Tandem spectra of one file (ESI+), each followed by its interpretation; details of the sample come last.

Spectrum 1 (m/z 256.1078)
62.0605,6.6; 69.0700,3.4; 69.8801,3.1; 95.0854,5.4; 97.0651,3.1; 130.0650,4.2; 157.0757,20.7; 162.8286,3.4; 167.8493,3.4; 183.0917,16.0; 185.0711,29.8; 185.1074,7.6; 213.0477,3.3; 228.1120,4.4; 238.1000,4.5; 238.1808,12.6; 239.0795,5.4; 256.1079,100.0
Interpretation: Tentatively 3-(1H-indol-3-ylmethylidene)-6-methylpiperazine-2,5-dione, CC1NC(=O)C(=Cc2c[nH]c3ccccc23)NC1=O (C14H13N3O2, [M+H]+). A better scan would help confirm this. Elutes at 259 s.
Peak assignments: 62.0605: C2H8NO+; 69.0700: C5H9+; 97.0651: C6H9O+; 130.0650: C9H8N+; 157.0757: C10H9N2+ loss of C4H5NO2; 183.0917: C12H11N2+ loss of C2H3NO2; 185.0711: C11H9N2O+ loss of C3H5NO; 185.1074: C12H13N2+ loss of C2HNO2; 256.1079: C14H14N3O2+ precursor
Candidates for C14H13N3O2 [M+H]+, with the chance of each: 3-(1H-indol-3-ylmethylidene)-6-methylpiperazine-2,5-dione, CC1NC(=O)C(=Cc2c[nH]c3ccccc23)NC1=O (0.59); CC12Cc3c([nH]c4ccccc34)CN1C(=O)NC2=O (0.03); something else (0.38)

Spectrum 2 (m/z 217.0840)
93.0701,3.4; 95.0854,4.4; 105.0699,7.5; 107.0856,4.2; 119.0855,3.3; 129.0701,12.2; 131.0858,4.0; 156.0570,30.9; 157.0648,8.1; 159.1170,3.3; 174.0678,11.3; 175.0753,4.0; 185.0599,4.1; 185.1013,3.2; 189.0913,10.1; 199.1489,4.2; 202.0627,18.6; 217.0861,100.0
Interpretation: C13H13O3+; most likely C13H12O3 as [M+H]+. No structure assigned. Elutes at 263 s.
Peak assignments: 93.0701: C7H9+; 105.0699: C8H9+; 119.0855: C9H11+ loss of C4H2O3; 129.0701: C10H9+ loss of C3H4O3; 131.0858: C10H11+ loss of C3H2O3; 156.0570: C11H8O+•; 157.0648: C11H9O+ loss of C2H4O2; 174.0678: C11H10O2+•; 175.0753: C11H11O2+ loss of C2H2O; 185.0599: C12H9O2+ loss of CH4O; 189.0913: C12H13O2+ loss of CO; 202.0627: C12H10O3+•; 217.0861: C13H13O3+ precursor

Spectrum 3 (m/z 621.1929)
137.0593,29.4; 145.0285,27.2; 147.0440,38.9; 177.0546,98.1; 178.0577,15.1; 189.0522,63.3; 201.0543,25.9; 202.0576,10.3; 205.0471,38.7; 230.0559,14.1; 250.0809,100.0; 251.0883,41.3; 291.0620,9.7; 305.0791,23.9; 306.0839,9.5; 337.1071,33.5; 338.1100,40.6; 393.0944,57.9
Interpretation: C31H34NaO12+; most likely C31H34O12 as [M+Na]+. No structure assigned. A better scan would help confirm this. Elutes at 256 s.
Peak assignments: 137.0593: C8H9O2+; 145.0285: C9H5O2+; 147.0440: C9H7O2+; 177.0546: C10H9O3+; 189.0522: C9H10NaO3+; 201.0543: C12H9O3+; 205.0471: C9H10NaO4+; 230.0559: C11H11NaO4+•; 250.0809: C11H15NaO5+•; 251.0883: C11H16NaO5+; 291.0620: C16H12NaO4+; 305.0791: C17H14NaO4+; 337.1071: C20H17O5+; 338.1100: C27H14+•; 393.0944: C20H18NaO7+
Candidates for C31H34O12 [M+Na]+, with the chance of each: COc1cc(C(O)C(CO)Oc2c(OC)cc(C3Oc4c(O)cc(C=CC=O)cc4C3CO)cc2OC)cc(OC)c1O (in silico) (0.11); COc1cc(C(O)C(CO)Oc2c(OC)cc(C3Oc4c(OC)cc(C=CC(=O)O)cc4C3CO)cc2OC)ccc1O (in silico) (0.03); something else (0.86)

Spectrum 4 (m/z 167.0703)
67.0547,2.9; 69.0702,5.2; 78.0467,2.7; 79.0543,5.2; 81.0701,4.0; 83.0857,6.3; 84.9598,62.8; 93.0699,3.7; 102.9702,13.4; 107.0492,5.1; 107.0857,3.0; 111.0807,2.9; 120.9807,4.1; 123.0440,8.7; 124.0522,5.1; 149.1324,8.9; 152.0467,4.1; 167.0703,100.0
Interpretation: Best ion formula, uncertain: C9H11O3+. Another ion of the same compound would help confirm this. Elutes at 263 s.

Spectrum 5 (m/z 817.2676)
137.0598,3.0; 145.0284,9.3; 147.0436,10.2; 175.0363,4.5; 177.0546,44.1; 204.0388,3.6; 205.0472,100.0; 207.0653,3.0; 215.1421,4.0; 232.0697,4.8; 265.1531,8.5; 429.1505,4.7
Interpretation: Best ion formula, uncertain: C41H46NaO16+. Elutes at 257 s.
Peak assignments: 145.0284: C9H5O2+; 147.0436: C9H7O2+; 175.0363: C8H8NaO3+; 177.0546: C10H9O3+; 205.0472: C9H10NaO4+; 429.1505: C21H26NaO8+

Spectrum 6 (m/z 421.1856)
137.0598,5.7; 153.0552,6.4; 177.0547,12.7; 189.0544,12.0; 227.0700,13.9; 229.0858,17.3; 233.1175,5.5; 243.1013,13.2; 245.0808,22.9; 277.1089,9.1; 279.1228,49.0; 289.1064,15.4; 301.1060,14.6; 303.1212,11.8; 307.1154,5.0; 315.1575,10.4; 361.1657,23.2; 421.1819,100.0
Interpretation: Losses from the precursor: C2H4O2 to 361.1657. By mass alone: 137.0598 C8H9O2+. Elutes at 257 s.

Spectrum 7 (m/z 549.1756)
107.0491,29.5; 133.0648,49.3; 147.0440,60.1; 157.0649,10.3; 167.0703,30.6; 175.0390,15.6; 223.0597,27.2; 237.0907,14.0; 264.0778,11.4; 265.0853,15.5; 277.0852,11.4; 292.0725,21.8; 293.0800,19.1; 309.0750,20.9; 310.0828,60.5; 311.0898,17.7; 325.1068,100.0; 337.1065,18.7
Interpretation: C30H29O10+; most likely C30H28O10 as [M+H]+. No structure assigned. Elutes at 262 s.
Peak assignments: 107.0491: C7H7O+; 133.0648: C9H9O+; 147.0440: C9H7O2+; 157.0649: C11H9O+; 167.0703: C9H11O3+; 175.0390: C10H7O3+; 223.0597: C11H11O5+; 237.0907: C16H13O2+; 264.0778: C17H12O3+•; 265.0853: C17H13O3+; 277.0852: C18H13O3+; 292.0725: C18H12O4+•; 293.0800: C18H13O4+; 309.0750: C18H13O5+; 310.0828: C18H14O5+•; 325.1068: C19H17O5+; 337.1065: C20H17O5+

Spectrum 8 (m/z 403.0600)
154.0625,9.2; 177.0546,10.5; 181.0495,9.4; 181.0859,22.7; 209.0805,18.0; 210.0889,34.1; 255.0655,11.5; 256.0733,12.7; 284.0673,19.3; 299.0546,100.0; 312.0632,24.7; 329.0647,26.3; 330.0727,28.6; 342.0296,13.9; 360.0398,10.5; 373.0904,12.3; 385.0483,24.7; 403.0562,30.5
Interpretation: Ranked ion formulas (unconfirmed): C18H15N2O7S+, score 0.17. Elutes at 258 s.

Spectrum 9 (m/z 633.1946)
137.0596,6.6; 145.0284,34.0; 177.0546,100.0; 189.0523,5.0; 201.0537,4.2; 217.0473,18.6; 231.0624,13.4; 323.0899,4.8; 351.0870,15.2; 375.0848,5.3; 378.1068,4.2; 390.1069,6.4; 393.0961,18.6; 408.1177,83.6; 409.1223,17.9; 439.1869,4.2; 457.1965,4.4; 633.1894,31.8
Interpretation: Best ion formula, uncertain: C32H34NaO12+. Another ion of the same compound would help confirm this. Elutes at 258 s.
Peak assignments: 137.0596: C8H9O2+; 145.0284: C9H5O2+; 177.0546: C10H9O3+; 189.0523: C9H10NaO3+; 201.0537: C12H9O3+; 217.0473: C10H10NaO4+; 231.0624: C11H12NaO4+; 323.0899: C17H16NaO5+; 351.0870: C20H15O6+; 375.0848: C20H16NaO6+; 393.0961: C22H17O7+; 408.1177: C21H21NaO7+•; 439.1869: C27H28NaO4+; 633.1894: C32H34NaO12+ precursor

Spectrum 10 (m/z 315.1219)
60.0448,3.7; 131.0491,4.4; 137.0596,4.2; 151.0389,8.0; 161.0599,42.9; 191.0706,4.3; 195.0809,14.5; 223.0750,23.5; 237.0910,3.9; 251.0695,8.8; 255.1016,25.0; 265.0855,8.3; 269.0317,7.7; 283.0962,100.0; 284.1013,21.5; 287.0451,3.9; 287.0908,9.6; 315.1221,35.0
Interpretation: Losses from the precursor: CH4O to 283.0962, C2H4O2 to 255.1016. Ranked ion formulas (unconfirmed): C18H19O5+, score 0.76. If right, neutral C18H18O5, [M+H]+. Assuming C18H19O5+: main product ions: 287.0908 C16H15O5+, 283.0962 C17H15O4+, 265.0855 C17H13O3+, 255.1016 C16H15O3+, 251.0695 C16H11O3+, 223.0750 C15H11O2+, 195.0809 C14H11O+, 191.0706 C11H11O3+, 161.0599 C10H9O2+, 151.0389 C8H7O3+, 137.0596 C8H9O2+, 131.0491 C9H7O+. Elutes at 264 s.

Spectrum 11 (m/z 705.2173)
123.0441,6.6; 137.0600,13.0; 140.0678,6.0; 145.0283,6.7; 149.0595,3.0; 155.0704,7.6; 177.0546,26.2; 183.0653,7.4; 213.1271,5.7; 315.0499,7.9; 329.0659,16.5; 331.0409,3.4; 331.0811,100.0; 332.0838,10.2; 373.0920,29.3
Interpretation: Ranked ion formulas (unconfirmed): C37H37O14+, score 0.86. If right, neutral C37H36O14, [M+H]+. Assuming C37H37O14+: main product ions: 373.0920 C19H17O8+, 331.0811 C17H15O7+, 329.0659 C17H13O7+, 315.0499 C16H11O7+, 213.1271 C15H17O+, 183.0653 C9H11O4+, 177.0546 C10H9O3+, 155.0704 C8H11O3+, 145.0283 C9H5O2+, 137.0600 C8H9O2+, 123.0441 C7H7O2+. Elutes at 260 s.

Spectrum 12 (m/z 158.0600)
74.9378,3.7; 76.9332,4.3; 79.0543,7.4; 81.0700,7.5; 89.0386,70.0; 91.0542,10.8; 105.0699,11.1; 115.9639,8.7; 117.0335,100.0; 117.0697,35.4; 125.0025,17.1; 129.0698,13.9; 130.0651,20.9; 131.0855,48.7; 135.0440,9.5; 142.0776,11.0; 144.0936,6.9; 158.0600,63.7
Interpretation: Best ion formula, uncertain: C10H8NO+. Elutes at 269 s.
Peak assignments: 89.0386: C7H5+ loss of C3H3NO; 91.0542: C7H7+ loss of C3HNO; 117.0335: C8H5O+ loss of C2H3N; 130.0651: C9H8N+ loss of CO; 158.0600: C10H8NO+ precursor

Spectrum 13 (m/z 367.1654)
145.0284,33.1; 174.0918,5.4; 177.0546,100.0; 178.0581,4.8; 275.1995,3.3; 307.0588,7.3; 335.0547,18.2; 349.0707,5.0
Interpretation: Tentatively COc1ccc2[nH]cc(CCNC(=O)C=Cc3ccc(O)c(OC)c3)c2c1 (C21H22N2O4, [M+H]+). Elutes at 261 s.
Peak assignments: 145.0284: C9H5O2+; 174.0918: C11H12NO+; 177.0546: C10H9O3+
Candidates for C21H22N2O4 [M+H]+, with the chance of each: COc1ccc2[nH]cc(CCNC(=O)C=Cc3ccc(O)c(OC)c3)c2c1 (0.54); something else (0.46)

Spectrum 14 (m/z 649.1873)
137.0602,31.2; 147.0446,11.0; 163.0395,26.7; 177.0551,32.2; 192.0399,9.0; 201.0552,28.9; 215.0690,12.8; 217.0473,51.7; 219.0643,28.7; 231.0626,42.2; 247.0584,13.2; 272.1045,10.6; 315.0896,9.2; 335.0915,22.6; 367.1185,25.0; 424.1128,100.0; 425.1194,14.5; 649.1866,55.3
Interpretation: C32H34NaO13+; most likely C32H34O13 as [M+Na]+. No structure assigned. Another ion of the same compound would help confirm this. Elutes at 256 s.
Peak assignments: 137.0602: C8H9O2+; 147.0446: C9H7O2+; 163.0395: C9H7O3+; 177.0551: C10H9O3+; 201.0552: C12H9O3+; 217.0473: C10H10NaO4+; 219.0643: C12H11O4+; 231.0626: C11H12NaO4+; 247.0584: C11H12NaO5+; 272.1045: C16H16O4+•; 335.0915: C20H15O5+; 367.1185: C21H19O6+; 424.1128: C21H21NaO8+•; 425.1194: C21H22NaO8+; 649.1866: C32H34NaO13+ precursor

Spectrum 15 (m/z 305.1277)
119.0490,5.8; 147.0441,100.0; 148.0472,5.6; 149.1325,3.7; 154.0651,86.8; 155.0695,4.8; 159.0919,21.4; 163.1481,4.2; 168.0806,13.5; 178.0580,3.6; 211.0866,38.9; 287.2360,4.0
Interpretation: C19H17N2O2+; most likely C19H16N2O2 as [M+H]+. No structure assigned. Elutes at 260 s.
Peak assignments: 119.0490: C8H7O+; 147.0441: C9H7O2+; 154.0651: C11H8N+; 159.0919: C10H11N2+; 168.0806: C12H10N+; 211.0866: C13H11N2O+ loss of C6H6O
Candidates for C19H18N2O3 [M+H-H2O]+, with the chance of each: N-(p-Coumaroyl) serotonin, O=C(C=Cc1ccc(O)cc1)NCCc1c[nH]c2ccc(O)cc12 (0.12); something else (0.88)

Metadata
Source given for the study: C57BL/6N
Mass spectrometer: Q Exactive
Extract: methanol-water (1:1)
Material: rodent bedding
Method: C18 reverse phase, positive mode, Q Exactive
Latitude and longitude as deposited: 42.06 N, 87.67 W
Time: pre sleep deprivation
Study: ONR Primary - Stool
